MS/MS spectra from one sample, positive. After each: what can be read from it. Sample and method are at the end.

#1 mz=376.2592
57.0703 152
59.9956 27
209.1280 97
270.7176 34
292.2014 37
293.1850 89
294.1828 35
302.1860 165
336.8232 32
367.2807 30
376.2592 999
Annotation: Main product ions: 302.1860 C17H24N3O2+, 57.0703 C4H9+. [M+H]+ of C21H33N3O3, probably CC(C)(C)C(=O)Nc1cc(NC(=O)C(C)(C)C)cc(NC(=O)C(C)(C)C)c1. RT 5.2 min.
Structure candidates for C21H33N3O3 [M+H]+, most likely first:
CC(C)(C)C(=O)Nc1cc(NC(=O)C(C)(C)C)cc(NC(=O)C(C)(C)C)c1 0.74
something else 0.26

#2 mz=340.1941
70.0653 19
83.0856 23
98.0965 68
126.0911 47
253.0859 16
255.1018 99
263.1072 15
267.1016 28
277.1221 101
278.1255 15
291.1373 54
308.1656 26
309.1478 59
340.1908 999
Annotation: Fragments with one fitting formula: 126.0911 C7H12NO+, 98.0965 C6H12N+, 83.0856 C6H11+, 70.0653 C4H8N+. RT 3.8 min.

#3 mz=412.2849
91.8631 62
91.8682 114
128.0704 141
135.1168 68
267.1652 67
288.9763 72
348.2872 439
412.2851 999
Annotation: Ion C21H43NNaO3S+, likely [M+Na]+ of C21H43NO3S; structure open. This ion alone may not settle the call. RT 6.6 min.

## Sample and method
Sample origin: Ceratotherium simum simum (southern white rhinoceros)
Mass spectrometer: Q Exactive
Study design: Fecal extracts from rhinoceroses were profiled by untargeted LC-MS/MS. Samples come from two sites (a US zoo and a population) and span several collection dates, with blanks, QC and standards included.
Sex: male
Material: feces
Health: healthy
Extract: methanol-water (1:1)
Method: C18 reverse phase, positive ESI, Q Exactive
Project: SD Zoo - Rhino fecal samples 2019
Tags: Rhino, fecal
